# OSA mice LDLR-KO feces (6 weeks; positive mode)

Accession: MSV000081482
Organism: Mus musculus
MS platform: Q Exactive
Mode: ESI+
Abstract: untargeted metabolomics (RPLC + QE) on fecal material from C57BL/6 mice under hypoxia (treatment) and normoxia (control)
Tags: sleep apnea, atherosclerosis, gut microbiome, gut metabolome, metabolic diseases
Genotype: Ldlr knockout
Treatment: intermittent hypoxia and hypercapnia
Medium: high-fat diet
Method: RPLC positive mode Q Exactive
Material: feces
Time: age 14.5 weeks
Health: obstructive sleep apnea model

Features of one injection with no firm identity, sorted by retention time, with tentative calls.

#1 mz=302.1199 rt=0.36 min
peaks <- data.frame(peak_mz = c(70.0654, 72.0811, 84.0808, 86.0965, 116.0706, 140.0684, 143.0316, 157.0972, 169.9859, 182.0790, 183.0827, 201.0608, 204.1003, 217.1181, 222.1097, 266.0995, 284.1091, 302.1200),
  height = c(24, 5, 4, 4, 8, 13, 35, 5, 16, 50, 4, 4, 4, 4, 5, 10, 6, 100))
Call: Best ion formula, uncertain: C11H21NNaO7+.
Ranked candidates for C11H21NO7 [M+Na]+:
- 0.19 CC(C)C(NC(C=O)C(O)C(O)C(O)CO)C(=O)O
- 0.81 something else
Annotated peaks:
- m/z 302.1200 precursor
- m/z 284.1091 C11H19NNaO6+
- m/z 222.1097 C10H17NNaO3+
- m/z 182.0790 C7H13NNaO3+
- m/z 143.0316 C4H8NaO4+
- m/z 140.0684 C5H11NNaO2+
- m/z 116.0706 C5H10NO2+
- m/z 86.0965 C5H12N+
- m/z 84.0808 C5H10N+
- m/z 72.0811 C4H10N+
- m/z 70.0654 C4H8N+

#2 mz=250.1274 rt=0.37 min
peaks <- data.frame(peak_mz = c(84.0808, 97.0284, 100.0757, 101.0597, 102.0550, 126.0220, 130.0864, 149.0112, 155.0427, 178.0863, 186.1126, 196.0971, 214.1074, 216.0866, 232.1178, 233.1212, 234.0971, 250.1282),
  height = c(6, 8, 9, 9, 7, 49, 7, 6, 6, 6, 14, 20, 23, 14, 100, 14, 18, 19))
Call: Likely formula C10H19NO6 ([M+H]+, ion C10H20NO6+).
Ranked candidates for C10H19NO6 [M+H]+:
- 0.12 CC(C)C(NCC1(O)OCC(O)C1O)C(=O)O (in silico)
- 0.08 CC(C)C(NCC(=O)C(O)C(O)CO)C(=O)O
- 0.80 something else
Annotated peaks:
- m/z 250.1282 precursor
- m/z 234.0971 C9H16NO6+
- m/z 232.1178 C10H18NO5+
- m/z 216.0866 C9H14NO5+
- m/z 214.1074 C10H16NO4+
- m/z 196.0971 C10H14NO3+
- m/z 186.1126 C9H16NO3+
- m/z 178.0863 C10H12NO2+
- m/z 130.0864 C6H12NO2+
- m/z 102.0550 C4H8NO2+
- m/z 101.0597 C5H9O2+
- m/z 100.0757 C5H10NO+
- m/z 97.0284 C5H5O2+
- m/z 84.0808 C5H10N+

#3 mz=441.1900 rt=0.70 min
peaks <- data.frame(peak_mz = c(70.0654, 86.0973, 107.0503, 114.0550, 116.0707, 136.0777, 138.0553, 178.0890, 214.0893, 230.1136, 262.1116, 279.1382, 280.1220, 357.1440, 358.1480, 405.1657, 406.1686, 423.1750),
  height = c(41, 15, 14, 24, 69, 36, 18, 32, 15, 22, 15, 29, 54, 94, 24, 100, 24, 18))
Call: Best ion formula, uncertain: C20H29N2O9+.
Ranked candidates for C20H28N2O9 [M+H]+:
- 0.08 O=C(CNC(Cc1ccc(O)cc1)C(=O)N1CCCC1C(=O)O)C(O)C(O)C(O)CO (in silico)
- 0.05 NC(Cc1ccc(O)cc1)C(=O)N1CCCC1C(=O)OCC1OC(O)C(O)C(O)C1O
- 0.03 O=C(O)C1CCCN1C(=O)C(Cc1ccc(O)cc1)NCC1(O)OC(CO)C(O)C1O (in silico)
- 0.84 something else
Annotated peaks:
- m/z 423.1750 C20H27N2O8+
- m/z 405.1657 C20H25N2O7+
- m/z 357.1440 C19H21N2O5+
- m/z 280.1220 C17H16N2O2+•
- m/z 279.1382 C19H19O2+
- m/z 262.1116 C17H14N2O+•
- m/z 138.0553 C7H8NO2+
- m/z 116.0707 C5H10NO2+
- m/z 114.0550 C5H8NO2+
- m/z 86.0973 C5H12N+
- m/z 70.0654 C4H8N+

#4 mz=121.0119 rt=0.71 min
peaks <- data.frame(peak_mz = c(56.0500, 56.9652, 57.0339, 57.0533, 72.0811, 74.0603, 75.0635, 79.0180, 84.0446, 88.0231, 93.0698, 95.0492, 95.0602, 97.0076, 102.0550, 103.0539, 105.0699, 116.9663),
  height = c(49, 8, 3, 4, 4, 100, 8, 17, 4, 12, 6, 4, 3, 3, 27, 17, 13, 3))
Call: No annotation.

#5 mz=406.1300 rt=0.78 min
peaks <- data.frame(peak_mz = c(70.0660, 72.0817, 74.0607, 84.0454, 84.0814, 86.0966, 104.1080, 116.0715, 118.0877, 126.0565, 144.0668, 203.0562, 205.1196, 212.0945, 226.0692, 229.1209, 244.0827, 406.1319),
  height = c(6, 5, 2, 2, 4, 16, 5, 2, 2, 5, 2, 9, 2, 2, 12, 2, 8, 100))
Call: Small ions: 116.0715 C5H10NO2+, 104.1080 C5H14NO+, 86.0966 C5H12N+, 84.0814 C5H10N+, 84.0454 C4H6NO+, 74.0607 C3H8NO+, 72.0817 C4H10N+, 70.0660 C4H8N+. Possible markers: 104.1080 (choline), 86.0966 (leucine or isoleucine immonium), 84.0814 (lysine or pipecolate immonium).

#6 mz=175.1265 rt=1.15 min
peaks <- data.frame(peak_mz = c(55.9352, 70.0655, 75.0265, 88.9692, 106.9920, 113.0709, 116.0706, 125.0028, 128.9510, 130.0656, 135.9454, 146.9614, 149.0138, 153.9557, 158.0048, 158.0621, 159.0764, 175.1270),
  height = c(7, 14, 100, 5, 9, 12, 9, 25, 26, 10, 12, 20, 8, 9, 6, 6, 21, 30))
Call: Best ion formula, uncertain: C8H19N2S+.

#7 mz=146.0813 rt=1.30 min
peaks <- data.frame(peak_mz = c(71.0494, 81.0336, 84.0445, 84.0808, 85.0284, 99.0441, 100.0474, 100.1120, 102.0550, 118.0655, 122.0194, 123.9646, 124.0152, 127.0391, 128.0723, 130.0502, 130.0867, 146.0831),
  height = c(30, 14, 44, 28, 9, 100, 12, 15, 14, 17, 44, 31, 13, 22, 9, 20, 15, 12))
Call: Best ion formula, uncertain: C6H12NO3+.
Annotated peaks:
- m/z 130.0502 C5H8NO3+
- m/z 102.0550 C4H8NO2+
- m/z 99.0441 C5H7O2+
- m/z 85.0284 C4H5O2+
- m/z 84.0808 C5H10N+
- m/z 84.0445 C4H6NO+
- m/z 81.0336 C5H5O+
- m/z 71.0494 C4H7O+

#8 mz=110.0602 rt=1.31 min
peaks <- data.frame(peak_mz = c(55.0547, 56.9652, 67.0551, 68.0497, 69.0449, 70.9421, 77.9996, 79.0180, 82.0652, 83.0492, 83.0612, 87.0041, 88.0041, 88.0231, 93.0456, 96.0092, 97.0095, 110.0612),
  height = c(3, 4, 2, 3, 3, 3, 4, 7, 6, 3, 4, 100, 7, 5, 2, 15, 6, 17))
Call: Best ion formula, uncertain: C6H8NO+. May be an in-source fragment. Some main peaks are unassigned, so the spectrum may be mixed.

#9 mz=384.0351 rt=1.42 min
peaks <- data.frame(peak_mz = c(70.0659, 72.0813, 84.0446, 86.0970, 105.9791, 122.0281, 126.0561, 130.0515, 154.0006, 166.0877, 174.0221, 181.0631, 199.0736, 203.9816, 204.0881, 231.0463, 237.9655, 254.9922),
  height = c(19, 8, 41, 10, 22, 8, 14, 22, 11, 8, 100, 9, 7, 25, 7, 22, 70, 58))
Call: Best ion formula, uncertain: C11H18N3O6S3+.
Ranked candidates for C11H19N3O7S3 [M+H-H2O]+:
- 0.09 NC(CCC(=O)NC(CSSSCC(N)C(=O)O)C(=O)O)C(=O)O (in silico)
- 0.08 NC(CSSSCC(N)C(=O)NC(CCC(=O)O)C(=O)O)C(=O)O (in silico)
- 0.83 something else
Annotated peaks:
- m/z 254.9922 C6H11N2O3S3+
- m/z 237.9655 C6H8NO3S3+
- m/z 231.0463 C5H15N2O4S2+
- m/z 204.0881 C9H18NS2+
- m/z 174.0221 C6H8NO3S+
- m/z 122.0281 C3H8NO2S+
- m/z 105.9791 C2H4NS2+
- m/z 86.0970 C5H12N+
- m/z 84.0446 C4H6NO+
- m/z 72.0813 C4H10N+
- m/z 70.0659 C4H8N+

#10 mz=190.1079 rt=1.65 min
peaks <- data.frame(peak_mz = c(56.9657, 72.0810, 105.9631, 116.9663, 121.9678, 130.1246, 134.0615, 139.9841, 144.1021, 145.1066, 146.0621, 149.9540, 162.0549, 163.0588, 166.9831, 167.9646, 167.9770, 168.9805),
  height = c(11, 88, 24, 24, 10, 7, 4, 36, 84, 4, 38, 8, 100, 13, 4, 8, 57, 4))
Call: The ion is C8H16NO4+. Some main peaks are unassigned, so the spectrum may be mixed.

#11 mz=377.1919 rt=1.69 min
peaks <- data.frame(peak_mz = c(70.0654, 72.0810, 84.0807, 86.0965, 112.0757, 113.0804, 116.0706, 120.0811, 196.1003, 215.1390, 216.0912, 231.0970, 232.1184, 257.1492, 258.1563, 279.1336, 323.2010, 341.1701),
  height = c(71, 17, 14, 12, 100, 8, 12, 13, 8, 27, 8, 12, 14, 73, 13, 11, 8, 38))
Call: Best ion formula, uncertain: C16H29N2O8+. A better scan would help confirm this.
Annotated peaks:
- m/z 341.1701 C16H25N2O6+
- m/z 279.1336 C14H19N2O4+
- m/z 257.1492 C12H21N2O4+
- m/z 232.1184 C10H18NO5+
- m/z 231.0970 C9H15N2O5+
- m/z 215.1390 C10H19N2O3+
- m/z 120.0811 C8H10N+
- m/z 116.0706 C5H10NO2+
- m/z 112.0757 C6H10NO+
- m/z 86.0965 C5H12N+
- m/z 84.0807 C5H10N+
- m/z 72.0810 C4H10N+
- m/z 70.0654 C4H8N+

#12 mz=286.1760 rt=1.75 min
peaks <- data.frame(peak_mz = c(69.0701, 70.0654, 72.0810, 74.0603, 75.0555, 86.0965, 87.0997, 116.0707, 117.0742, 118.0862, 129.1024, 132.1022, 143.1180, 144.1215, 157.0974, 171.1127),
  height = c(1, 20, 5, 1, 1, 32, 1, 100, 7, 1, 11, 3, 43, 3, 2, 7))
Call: Tentatively Ala-Val-Pro, CC(N)C(=O)NC(C(=O)N1CCCC1C(=O)O)C(C)C or a related isomer (C13H23N3O4, [M+H]+). Class: Carboxylic acids and derivatives.
Ranked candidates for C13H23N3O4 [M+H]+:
- 0.51 Ala-Val-Pro, CC(N)C(=O)NC(C(=O)N1CCCC1C(=O)O)C(C)C
- 0.04 Val-Ala-Pro, CC(NC(=O)C(N)C(C)C)C(=O)N1CCCC1C(=O)O
- 0.04 CC(C)CC(N)C(=O)NCC(=O)N1CCCC1C(=O)O
- 0.41 something else
Annotated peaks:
- m/z 171.1127 C8H15N2O2+
- m/z 143.1180 C7H15N2O+
- m/z 129.1024 C6H13N2O+
- m/z 116.0707 C5H10NO2+
- m/z 86.0965 C5H12N+
- m/z 72.0810 C4H10N+
- m/z 70.0654 C4H8N+

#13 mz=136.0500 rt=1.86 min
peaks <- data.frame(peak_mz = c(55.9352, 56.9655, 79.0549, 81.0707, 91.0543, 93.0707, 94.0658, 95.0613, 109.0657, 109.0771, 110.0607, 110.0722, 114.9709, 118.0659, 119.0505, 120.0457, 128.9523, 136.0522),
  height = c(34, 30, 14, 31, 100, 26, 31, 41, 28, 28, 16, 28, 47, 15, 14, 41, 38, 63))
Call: Small ions: 91.0543 C7H7+, 81.0707 C6H9+. Possible markers: 91.0543 (benzyl or tropylium).

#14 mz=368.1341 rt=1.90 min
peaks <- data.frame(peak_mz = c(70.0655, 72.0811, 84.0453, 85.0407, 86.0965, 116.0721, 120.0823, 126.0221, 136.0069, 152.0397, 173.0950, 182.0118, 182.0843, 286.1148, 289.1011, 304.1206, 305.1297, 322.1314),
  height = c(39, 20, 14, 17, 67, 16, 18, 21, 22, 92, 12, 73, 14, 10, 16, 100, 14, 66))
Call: Small ions: 86.0965 C5H12N+, 85.0407 C3H5N2O+, 84.0453 C4H6NO+, 72.0811 C4H10N+, 70.0655 C4H8N+. Possible markers: 86.0965 (leucine or isoleucine immonium), 70.0655 (proline immonium).

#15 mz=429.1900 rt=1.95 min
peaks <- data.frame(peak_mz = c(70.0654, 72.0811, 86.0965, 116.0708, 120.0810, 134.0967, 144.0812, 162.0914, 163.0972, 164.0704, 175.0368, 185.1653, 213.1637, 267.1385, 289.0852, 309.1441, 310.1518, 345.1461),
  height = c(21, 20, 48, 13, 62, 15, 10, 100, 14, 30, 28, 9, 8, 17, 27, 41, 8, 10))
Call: Losses from the precursor: C6H10O5 to 267.1385. Small ions: 144.0812 C10H10N+, 134.0967 C9H12N+, 120.0810 C8H10N+, 116.0708 C5H10NO2+, 86.0965 C5H12N+, 72.0811 C4H10N+, 70.0654 C4H8N+. Possible markers: 120.0810 (phenylalanine immonium), 86.0965 (leucine or isoleucine immonium), 70.0654 (proline immonium).

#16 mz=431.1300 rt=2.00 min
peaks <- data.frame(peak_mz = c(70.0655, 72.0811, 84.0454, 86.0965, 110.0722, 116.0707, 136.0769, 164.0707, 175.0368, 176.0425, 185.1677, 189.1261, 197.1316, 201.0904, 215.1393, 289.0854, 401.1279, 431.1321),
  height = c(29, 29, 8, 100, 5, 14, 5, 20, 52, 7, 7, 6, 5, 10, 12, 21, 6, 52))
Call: Small ions: 116.0707 C5H10NO2+, 86.0965 C5H12N+, 84.0454 C4H6NO+, 72.0811 C4H10N+, 70.0655 C4H8N+. Possible markers: 86.0965 (leucine or isoleucine immonium), 70.0655 (proline immonium).

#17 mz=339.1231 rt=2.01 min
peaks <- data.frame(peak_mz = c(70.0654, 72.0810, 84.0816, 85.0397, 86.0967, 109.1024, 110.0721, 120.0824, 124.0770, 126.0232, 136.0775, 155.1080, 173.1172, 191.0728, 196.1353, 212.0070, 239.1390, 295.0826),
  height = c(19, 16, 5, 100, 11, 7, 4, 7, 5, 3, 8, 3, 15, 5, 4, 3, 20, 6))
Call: Small ions: 86.0967 C5H12N+, 85.0397 C3H5N2O+, 84.0816 C5H10N+, 72.0810 C4H10N+, 70.0654 C4H8N+. Possible markers: 70.0654 (proline immonium).

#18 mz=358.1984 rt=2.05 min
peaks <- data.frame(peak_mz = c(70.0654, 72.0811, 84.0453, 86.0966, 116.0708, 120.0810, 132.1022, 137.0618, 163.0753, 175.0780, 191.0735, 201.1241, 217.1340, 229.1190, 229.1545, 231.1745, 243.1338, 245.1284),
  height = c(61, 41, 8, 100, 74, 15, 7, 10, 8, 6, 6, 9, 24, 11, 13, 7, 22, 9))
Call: Losses from the precursor: C5H7NO3 to 229.1545. Small ions: 120.0810 C8H10N+, 116.0708 C5H10NO2+, 86.0966 C5H12N+, 84.0453 C4H6NO+, 72.0811 C4H10N+, 70.0654 C4H8N+. Possible markers: 120.0810 (phenylalanine immonium), 86.0966 (leucine or isoleucine immonium), 70.0654 (proline immonium).

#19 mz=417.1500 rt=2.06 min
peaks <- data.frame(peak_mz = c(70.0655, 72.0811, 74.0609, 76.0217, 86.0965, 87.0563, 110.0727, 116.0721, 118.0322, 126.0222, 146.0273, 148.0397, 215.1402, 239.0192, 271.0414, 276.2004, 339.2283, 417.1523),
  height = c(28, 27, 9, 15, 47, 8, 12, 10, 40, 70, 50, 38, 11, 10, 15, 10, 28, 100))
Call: Small ions: 87.0563 C3H7N2O+, 86.0965 C5H12N+, 74.0609 C3H8NO+, 72.0811 C4H10N+, 70.0655 C4H8N+. Possible markers: 86.0965 (leucine or isoleucine immonium), 70.0655 (proline immonium).

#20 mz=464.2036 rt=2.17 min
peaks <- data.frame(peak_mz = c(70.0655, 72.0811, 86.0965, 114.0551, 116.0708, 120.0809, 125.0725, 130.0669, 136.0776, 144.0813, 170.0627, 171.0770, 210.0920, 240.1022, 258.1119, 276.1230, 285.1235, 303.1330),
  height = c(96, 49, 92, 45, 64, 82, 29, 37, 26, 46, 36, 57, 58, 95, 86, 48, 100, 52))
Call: Small ions: 144.0813 C10H10N+, 120.0809 C8H10N+, 116.0708 C5H10NO2+, 114.0551 C5H8NO2+, 86.0965 C5H12N+, 72.0811 C4H10N+, 70.0655 C4H8N+. Possible markers: 120.0809 (phenylalanine immonium), 86.0965 (leucine or isoleucine immonium), 70.0655 (proline immonium).

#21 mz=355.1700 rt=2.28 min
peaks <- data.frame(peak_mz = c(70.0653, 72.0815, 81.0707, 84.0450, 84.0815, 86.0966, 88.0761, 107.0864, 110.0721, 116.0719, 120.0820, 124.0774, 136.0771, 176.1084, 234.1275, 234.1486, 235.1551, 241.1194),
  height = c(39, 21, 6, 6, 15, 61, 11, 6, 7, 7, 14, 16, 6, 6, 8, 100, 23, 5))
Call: Small ions: 107.0864 C8H11+, 88.0761 C4H10NO+, 86.0966 C5H12N+, 84.0815 C5H10N+, 84.0450 C4H6NO+, 81.0707 C6H9+, 72.0815 C4H10N+, 70.0653 C4H8N+. Possible markers: 86.0966 (leucine or isoleucine immonium), 70.0653 (proline immonium).

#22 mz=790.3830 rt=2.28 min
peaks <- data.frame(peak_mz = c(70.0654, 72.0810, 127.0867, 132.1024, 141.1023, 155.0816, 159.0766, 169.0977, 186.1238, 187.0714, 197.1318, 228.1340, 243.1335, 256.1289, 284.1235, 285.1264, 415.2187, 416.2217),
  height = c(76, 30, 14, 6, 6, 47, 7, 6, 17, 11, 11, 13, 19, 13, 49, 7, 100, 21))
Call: Small ions: 132.1024 C6H14NO2+, 72.0810 C4H10N+, 70.0654 C4H8N+. Possible markers: 70.0654 (proline immonium).

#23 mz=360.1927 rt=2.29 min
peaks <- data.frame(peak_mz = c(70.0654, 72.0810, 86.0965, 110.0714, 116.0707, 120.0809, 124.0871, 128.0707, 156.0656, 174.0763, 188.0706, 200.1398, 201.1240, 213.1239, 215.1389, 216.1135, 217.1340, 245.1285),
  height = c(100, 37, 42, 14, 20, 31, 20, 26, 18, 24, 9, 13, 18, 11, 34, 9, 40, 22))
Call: Likely Phe-Pro-Pro, NC(Cc1ccccc1)C(=O)N1CCCC1C(=O)N1CCCC1C(=O)O or a close isomer (C19H25N3O4, [M+H]+).
Ranked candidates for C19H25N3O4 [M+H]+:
- 0.72 Phe-Pro-Pro, NC(Cc1ccccc1)C(=O)N1CCCC1C(=O)N1CCCC1C(=O)O
- 0.28 something else
Annotated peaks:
- m/z 245.1285 C14H17N2O2+
- m/z 217.1340 C13H17N2O+
- m/z 216.1135 C12H14N3O+
- m/z 215.1389 C10H19N2O3+
- m/z 213.1239 C10H17N2O3+
- m/z 201.1240 C9H17N2O3+
- m/z 200.1398 C9H18N3O2+
- m/z 188.0706 C11H10NO2+
- m/z 174.0763 C7H12NO4+
- m/z 156.0656 C7H10NO3+
- m/z 128.0707 C6H10NO2+
- m/z 124.0871 C6H10N3+
- m/z 120.0809 C8H10N+
- m/z 116.0707 C5H10NO2+
- m/z 110.0714 C5H8N3+
- m/z 86.0965 C5H12N+
- m/z 72.0810 C4H10N+
- m/z 70.0654 C4H8N+

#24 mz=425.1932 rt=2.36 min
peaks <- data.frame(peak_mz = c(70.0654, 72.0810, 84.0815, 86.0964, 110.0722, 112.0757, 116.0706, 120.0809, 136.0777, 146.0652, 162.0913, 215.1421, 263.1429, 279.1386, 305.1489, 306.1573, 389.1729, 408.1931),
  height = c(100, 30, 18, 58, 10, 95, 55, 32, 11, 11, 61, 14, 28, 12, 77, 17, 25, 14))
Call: Likely formula C20H28N2O8 ([M+H]+, ion C20H29N2O8+). A better scan would help confirm this.
Annotated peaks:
- m/z 389.1729 C20H25N2O6+
- m/z 306.1573 C16H22N2O4+•
- m/z 305.1489 C16H21N2O4+
- m/z 279.1386 C19H19O2+
- m/z 263.1429 C19H19O+
- m/z 215.1421 C15H19O+
- m/z 162.0913 C10H12NO+
- m/z 120.0809 C8H10N+
- m/z 116.0706 C5H10NO2+
- m/z 112.0757 C6H10NO+
- m/z 86.0964 C5H12N+
- m/z 84.0815 C5H10N+
- m/z 72.0810 C4H10N+
- m/z 70.0654 C4H8N+

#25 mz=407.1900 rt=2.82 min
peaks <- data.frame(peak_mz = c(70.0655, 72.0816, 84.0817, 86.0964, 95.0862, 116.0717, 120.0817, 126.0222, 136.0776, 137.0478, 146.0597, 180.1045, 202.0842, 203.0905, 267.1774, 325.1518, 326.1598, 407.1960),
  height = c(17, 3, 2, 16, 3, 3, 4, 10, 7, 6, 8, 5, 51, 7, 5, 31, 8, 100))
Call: Small ions: 120.0817 C8H10N+, 116.0717 C5H10NO2+, 95.0862 C7H11+, 86.0964 C5H12N+, 72.0816 C4H10N+, 70.0655 C4H8N+. Possible markers: 86.0964 (leucine or isoleucine immonium), 70.0655 (proline immonium).
